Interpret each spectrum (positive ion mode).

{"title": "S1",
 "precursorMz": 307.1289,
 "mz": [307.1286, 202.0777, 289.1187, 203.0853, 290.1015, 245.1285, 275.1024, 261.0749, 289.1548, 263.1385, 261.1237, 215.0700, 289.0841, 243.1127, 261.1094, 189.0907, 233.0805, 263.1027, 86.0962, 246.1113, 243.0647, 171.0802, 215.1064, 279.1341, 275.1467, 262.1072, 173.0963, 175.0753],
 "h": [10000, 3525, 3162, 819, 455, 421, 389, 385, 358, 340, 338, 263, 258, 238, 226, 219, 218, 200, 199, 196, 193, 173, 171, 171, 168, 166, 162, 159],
 "ion": ["C15H19N2O5+ precursor", "", "C15H17N2O4+", "", "C15H16NO5+", "C14H17N2O2+", "C14H15N2O4+", "C14H13O5+", "", "C14H19N2O3+", "C14H17N2O3+", "C13H11O3+", "", "C14H15N2O2+", "", "C12H13O2+", "C13H13O4+", "C13H15N2O4+", "C5H12N+", "", "C14H11O4+", "C12H11O+", "C14H15O2+", "C14H19N2O4+", "", "C14H16NO4+", "C12H13O+", "C11H11O2+"]}
Assignment: Tentative composition C15H19N2O5+. Another ion of the same compound would help confirm this. Confidence 0.74. Observed at 2.2 min.

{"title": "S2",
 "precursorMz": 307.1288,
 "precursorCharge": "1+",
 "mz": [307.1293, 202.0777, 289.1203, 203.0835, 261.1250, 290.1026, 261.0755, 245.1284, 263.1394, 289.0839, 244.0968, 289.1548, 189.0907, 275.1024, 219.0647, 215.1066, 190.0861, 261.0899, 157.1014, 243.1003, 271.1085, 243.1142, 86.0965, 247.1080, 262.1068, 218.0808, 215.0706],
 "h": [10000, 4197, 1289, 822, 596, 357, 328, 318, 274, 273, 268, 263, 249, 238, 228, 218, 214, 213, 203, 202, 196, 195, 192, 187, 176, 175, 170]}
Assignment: Tentative composition C15H19N2O5+. Another ion of the same compound would help confirm this. Observed at 2.3 min.

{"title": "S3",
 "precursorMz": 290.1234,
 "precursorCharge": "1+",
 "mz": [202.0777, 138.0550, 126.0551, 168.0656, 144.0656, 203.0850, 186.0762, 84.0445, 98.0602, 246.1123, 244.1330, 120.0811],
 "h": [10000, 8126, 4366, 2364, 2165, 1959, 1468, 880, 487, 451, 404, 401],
 "ion": ["", "C7H8NO2+", "C6H8NO2+", "C8H10NO3+", "C6H10NO3+", "", "C8H12NO4+", "C4H6NO+", "C5H8NO+", "", "", "C8H10N+"]}
Assignment: C12H20NO7+; most likely C12H19NO7 as [M+H]+. No structure assigned. Confidence 0.76. Observed at 2.2 min.
Possible structures for C12H19NO7 [M+H]+ (probability): CC(=O)N(C(=O)C1CC1)C1C(O)OC(CO)C(O)C1O (in silico): 9%; C=C(C)C(=O)OC1OC(CO)C(O)C(O)C1NC(C)=O: 7%; C=C(C)C(=O)OCC1OC(O)C(NC(C)=O)C(O)C1O: 4%; something else: 80%

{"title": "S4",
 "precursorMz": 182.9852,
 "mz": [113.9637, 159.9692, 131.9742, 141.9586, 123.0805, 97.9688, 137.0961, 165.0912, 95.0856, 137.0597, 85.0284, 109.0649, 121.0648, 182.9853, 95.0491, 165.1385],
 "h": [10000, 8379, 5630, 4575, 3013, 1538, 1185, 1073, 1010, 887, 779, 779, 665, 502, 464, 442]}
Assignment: Reads as inorganic or metal-containing ion. This scan alone may not settle the call. Confidence 0.78. Observed at 2.2 min.

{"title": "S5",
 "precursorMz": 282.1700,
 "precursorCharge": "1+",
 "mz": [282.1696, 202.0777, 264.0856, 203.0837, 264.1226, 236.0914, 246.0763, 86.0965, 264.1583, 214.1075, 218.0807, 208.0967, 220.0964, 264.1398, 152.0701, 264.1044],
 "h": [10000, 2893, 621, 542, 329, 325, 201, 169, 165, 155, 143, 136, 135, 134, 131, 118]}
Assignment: Tentative composition C15H24NO4+. This spectrum alone may not be enough to confirm it. Observed at 2.3 min.

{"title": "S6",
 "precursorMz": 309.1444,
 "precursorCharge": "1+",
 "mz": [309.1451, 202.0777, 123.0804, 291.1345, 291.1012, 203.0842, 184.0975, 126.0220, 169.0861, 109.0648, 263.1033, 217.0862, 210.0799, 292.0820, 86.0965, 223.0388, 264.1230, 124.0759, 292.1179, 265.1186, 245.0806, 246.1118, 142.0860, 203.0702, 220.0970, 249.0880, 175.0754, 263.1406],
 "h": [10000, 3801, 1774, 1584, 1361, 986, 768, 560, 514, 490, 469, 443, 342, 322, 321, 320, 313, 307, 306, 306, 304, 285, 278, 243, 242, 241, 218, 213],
 "ion": ["C15H21N2O5+ precursor", "", "", "C15H19N2O4+", "", "", "C9H14NO3+", "", "C9H13O3+", "C7H9O+", "C13H15N2O4+", "C13H13O3+", "", "", "C5H12N+", "", "C14H18NO4+", "C7H10NO+", "C15H18NO5+", "C13H17N2O4+", "C14H13O4+", "C14H16NO3+", "C7H12NO2+", "", "C12H14NO3+", "", "C11H11O2+", ""]}
Assignment: Tentative composition C15H21N2O5+. This spectrum alone may not be enough to confirm it. Confidence 0.74. Observed at 2.2 min.

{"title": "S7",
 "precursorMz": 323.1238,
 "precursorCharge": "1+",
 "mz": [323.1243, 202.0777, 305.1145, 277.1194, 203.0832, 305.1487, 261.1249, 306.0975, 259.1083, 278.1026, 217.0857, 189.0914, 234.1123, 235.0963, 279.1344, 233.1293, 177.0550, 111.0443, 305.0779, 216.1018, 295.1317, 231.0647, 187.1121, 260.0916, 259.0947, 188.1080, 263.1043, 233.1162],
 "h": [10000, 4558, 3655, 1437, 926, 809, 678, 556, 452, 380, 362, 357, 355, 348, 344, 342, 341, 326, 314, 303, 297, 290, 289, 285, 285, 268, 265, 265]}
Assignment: Tentative composition C15H19N2O6+. Observed at 2.3 min.

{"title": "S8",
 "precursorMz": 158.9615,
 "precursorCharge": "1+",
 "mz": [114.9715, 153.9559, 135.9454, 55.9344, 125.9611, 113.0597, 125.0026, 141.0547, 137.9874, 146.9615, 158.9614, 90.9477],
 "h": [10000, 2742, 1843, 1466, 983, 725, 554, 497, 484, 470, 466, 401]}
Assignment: Reads as inorganic or metal-containing ion. Confidence 0.80. Observed at 2.2 min.

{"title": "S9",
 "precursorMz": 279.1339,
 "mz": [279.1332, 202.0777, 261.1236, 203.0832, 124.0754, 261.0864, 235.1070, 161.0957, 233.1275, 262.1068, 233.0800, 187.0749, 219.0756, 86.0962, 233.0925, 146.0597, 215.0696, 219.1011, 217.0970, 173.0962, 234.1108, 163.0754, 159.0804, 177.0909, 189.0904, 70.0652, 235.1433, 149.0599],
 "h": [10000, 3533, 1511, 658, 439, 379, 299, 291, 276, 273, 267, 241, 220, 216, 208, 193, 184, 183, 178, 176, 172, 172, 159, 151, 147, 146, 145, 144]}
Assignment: The ion is C14H19N2O4+. Another ion of the same compound would help confirm this. Observed at 2.3 min.

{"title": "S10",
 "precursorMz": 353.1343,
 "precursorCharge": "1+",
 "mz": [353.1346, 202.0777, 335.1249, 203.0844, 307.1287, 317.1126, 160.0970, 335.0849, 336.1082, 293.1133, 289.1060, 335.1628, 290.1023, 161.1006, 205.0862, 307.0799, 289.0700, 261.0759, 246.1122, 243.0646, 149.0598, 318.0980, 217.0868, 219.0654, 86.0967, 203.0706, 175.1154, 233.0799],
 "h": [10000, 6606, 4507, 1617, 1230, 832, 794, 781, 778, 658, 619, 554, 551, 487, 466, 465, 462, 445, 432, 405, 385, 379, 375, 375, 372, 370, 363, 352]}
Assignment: Tentative composition C16H21N2O7+. This spectrum alone may not be enough to confirm it. Observed at 2.3 min.

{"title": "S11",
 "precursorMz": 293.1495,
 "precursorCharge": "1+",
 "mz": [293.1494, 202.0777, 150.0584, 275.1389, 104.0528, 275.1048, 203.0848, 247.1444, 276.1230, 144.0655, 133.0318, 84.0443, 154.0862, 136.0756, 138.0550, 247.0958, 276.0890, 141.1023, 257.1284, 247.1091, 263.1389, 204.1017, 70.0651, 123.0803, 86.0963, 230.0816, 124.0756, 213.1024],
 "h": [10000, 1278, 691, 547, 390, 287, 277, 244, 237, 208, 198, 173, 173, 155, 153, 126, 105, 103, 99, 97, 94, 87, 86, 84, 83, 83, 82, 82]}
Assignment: Tentative composition C15H21N2O4+. This spectrum alone may not be enough to confirm it. Observed at 2.3 min.

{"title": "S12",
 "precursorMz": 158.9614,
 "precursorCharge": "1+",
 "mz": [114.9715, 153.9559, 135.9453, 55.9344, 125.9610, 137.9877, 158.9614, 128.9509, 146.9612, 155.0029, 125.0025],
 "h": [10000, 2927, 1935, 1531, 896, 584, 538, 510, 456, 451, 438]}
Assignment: Reads as inorganic or metal-containing ion. Confidence 0.80. Observed at 2.3 min.

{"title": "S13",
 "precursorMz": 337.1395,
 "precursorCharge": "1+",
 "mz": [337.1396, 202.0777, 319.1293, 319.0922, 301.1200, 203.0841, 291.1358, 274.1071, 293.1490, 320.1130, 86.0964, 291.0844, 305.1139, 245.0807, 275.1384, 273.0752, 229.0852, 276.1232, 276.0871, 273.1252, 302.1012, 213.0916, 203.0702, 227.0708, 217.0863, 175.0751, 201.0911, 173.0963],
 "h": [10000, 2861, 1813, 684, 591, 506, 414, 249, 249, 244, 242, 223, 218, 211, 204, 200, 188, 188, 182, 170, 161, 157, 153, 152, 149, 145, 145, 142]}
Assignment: Tentative composition C16H21N2O6+. Observed at 2.2 min.

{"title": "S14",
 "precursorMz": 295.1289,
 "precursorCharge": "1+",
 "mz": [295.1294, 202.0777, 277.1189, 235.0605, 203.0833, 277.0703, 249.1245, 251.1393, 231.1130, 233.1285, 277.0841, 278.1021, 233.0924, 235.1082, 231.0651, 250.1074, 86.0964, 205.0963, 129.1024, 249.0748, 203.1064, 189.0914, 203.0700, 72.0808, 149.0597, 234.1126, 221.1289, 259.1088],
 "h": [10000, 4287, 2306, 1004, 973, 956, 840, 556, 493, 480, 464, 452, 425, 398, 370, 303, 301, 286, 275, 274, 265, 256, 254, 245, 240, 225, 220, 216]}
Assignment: Tentative composition C14H19N2O5+. This spectrum alone may not be enough to confirm it. Observed at 2.3 min.

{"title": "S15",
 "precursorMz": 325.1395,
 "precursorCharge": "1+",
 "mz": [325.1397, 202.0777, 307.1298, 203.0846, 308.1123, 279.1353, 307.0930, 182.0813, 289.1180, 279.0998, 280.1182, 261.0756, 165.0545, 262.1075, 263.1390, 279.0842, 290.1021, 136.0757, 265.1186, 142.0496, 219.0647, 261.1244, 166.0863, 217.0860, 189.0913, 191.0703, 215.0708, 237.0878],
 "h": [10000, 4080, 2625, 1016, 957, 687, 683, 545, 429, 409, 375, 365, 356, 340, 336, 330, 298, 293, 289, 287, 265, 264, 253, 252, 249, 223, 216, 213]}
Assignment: The ion is C15H21N2O6+. This scan alone may not settle the call. Observed at 2.2 min.

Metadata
Listed for the study as a whole: Synechococcus, environmental samples
Acquired on: Orbitrap Exploris 480
Material: DOM extract with high algal extract (45 ug)
Method: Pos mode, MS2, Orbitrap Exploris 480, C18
Data set: DOM Interlab Ring Trial LCMS - Lab 26
Repository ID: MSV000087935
